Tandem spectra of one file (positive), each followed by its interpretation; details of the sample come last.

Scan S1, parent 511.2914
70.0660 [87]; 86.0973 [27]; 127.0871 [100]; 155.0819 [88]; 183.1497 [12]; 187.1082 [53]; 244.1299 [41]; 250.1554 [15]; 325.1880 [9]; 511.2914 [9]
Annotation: Low-mass fragments fit 155.0819 C7H11N2O2+, 127.0871 C6H11N2O+. No confident formula. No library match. Retention 152 s.

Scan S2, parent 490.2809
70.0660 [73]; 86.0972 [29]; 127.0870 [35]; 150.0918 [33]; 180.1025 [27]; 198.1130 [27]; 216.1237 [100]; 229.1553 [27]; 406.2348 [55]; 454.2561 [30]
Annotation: Low-mass fragments fit 150.0918 C9H12NO+, 127.0870 C6H11N2O+, 86.0972 C5H12N+. No confident formula. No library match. Retention 153 s.

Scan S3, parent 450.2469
70.0660 [66] C4H8N+; 72.0816 [29] C4H10N+; 86.0972 [55] C5H12N+; 230.1395 [27] C11H20NO4+; 253.1189 [72] C12H17N2O4+; 261.1220 [18] C12H15N5O2+•; 267.1348 [18] C13H19N2O4+; 366.2030 [100] C18H28N3O5+; 378.2033 [37]; 396.2130 [19] C17H28N6O5+•
Annotation: Ion formula probably C20H32N7O5+. This ion alone may not settle the call. Retention 153 s.

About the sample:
Organism: Akkermansia muciniphila
Instrument: Q Exactive
This injection: method: C18 reverse phase, positive ESI, Q Exactive; treatment: no chemical mixture (control); time: 6 h; extract: methanol-water 1:1; strain: ATCC BAA-835
Study: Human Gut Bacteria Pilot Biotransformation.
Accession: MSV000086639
